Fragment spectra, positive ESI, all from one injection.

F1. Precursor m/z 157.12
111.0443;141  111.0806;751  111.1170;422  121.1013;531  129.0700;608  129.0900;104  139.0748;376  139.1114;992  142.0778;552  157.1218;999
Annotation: Fragments with one fitting formula: 139.1114 C9H15O+, 111.0806 C7H11O+. No formula scored well. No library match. Observed at 0.4 min.

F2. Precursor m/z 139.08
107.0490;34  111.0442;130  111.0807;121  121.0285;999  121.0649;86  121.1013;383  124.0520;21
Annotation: No formula scored well. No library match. Observed at 0.4 min.

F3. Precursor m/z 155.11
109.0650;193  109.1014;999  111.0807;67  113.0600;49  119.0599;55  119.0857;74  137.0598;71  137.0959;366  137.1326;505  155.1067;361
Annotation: No formula scored well. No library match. Observed at 0.4 min.

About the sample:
Instrument: qExactive
Run type: blank
Method: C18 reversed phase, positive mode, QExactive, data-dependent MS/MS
Dataset: Fermentation Festival Samples GNPS
Accession: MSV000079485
